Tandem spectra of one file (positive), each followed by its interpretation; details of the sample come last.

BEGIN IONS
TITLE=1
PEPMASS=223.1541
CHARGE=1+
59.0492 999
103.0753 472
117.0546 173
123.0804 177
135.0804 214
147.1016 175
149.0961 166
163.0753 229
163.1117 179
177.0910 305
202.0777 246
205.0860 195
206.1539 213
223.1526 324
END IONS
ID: Fragments with one fitting formula: 147.1016 C7H15O3+, 103.0753 C5H11O2+, 59.0492 C3H7O+. No formula scored well. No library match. It comes off at 3.2 min.

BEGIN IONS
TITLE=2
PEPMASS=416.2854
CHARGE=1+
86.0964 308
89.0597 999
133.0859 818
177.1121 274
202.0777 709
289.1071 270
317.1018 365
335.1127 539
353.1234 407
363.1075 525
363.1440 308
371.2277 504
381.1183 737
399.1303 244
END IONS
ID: Tentative composition C18H42NO9+. A better scan would help confirm this. Some main peaks are unassigned, so the spectrum may be mixed. It comes off at 3.2 min.

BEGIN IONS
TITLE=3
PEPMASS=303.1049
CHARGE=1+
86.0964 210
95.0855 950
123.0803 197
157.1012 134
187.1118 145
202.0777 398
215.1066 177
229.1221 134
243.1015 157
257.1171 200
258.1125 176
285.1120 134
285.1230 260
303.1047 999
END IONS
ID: Likely calcium adduct ion: CaC11H23N2O3S+. It comes off at 3.2 min.

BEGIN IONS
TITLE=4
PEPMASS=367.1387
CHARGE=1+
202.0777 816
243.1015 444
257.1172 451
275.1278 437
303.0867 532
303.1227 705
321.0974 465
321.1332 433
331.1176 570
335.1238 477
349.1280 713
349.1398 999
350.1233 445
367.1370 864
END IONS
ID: C18H23O8+; most likely C18H22O8 as [M+H]+. No structure assigned. It comes off at 3.3 min.
Peak assignments: 243.1015 C15H15O3+ (C3H8O5 lost); 257.1172 C16H17O3+ (C2H6O5 lost); 275.1278 C16H19O4+ (C2H4O4 lost); 303.0867 C16H15O6+ (C2H8O2 lost); 303.1227 C17H19O5+ (CH2O2 + H2O lost); 321.0974 C16H17O7+ (C2H6O lost); 321.1332 C17H21O6+ (CH2O2 lost); 331.1176 C18H19O6+ (2 H2O lost); 349.1280 C18H21O7+ (H2O lost); 367.1370 C18H23O8+ precursor

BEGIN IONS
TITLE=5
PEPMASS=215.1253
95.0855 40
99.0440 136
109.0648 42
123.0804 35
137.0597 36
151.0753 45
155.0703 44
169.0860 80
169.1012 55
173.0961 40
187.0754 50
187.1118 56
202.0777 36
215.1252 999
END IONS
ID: Fragments with one fitting formula: 169.0860 C9H13O3+, 155.0703 C8H11O3+. No formula scored well. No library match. It comes off at 3.3 min.

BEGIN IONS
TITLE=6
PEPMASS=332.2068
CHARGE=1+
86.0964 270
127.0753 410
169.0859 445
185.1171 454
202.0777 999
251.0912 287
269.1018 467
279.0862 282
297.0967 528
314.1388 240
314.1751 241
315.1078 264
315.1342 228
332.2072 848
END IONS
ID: Likely calcium adduct ion: CaC11H33N4O3Na+. It comes off at 3.3 min.

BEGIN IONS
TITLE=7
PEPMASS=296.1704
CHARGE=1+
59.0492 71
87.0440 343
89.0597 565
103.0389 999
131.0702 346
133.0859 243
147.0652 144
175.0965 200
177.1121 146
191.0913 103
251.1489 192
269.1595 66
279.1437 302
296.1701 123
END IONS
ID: [M+NH4]+ of C12H22O7; best candidate, uncertain: 1,4,7,10,13,16-hexaoxacyclooctadecan-2-one, O=C1COCCOCCOCCOCCOCCO1. It comes off at 3.4 min.
Structure candidates for C12H22O7 [M+NH4]+, most likely first: 1,4,7,10,13,16-hexaoxacyclooctadecan-2-one, O=C1COCCOCCOCCOCCOCCO1: 66%; none of these: 34%
Peak assignments: 59.0492 C3H7O+; 87.0440 C4H7O2+; 89.0597 C4H9O2+; 103.0389 C4H7O3+ (C8H19NO4 lost); 131.0702 C6H11O3+ (C6H15NO4 lost); 133.0859 C6H13O3+ (C6H13NO4 lost); 147.0652 C6H11O4+ (C6H15NO3 lost); 175.0965 C8H15O4+ (C4H11NO3 lost); 177.1121 C8H17O4+ (C4H9NO3 lost); 191.0913 C8H15O5+ (C4H11NO2 lost); 251.1489 C11H23O6+ (CH3NO lost); 269.1595 C11H25O7+ (HCN lost); 279.1437 C12H23O7+ (NH3 lost); 296.1701 C12H26NO7+ precursor

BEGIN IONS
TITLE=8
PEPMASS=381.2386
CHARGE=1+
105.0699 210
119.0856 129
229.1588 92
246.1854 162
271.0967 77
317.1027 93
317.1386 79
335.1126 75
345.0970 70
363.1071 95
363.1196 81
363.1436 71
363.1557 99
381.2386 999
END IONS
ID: Fragments with one fitting formula: 119.0856 C9H11+, 105.0699 C8H9+. No formula scored well. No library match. It comes off at 3.4 min.

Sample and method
Instrument: Orbitrap Exploris 120
Preparation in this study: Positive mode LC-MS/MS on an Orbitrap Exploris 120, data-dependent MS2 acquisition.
Run details: method: positive mode, MS2, Orbitrap Exploris 120; material: algal extract mixed with marine dissolved organic matter
Dataset: DOM Interlab LCMS Study - Lab 19
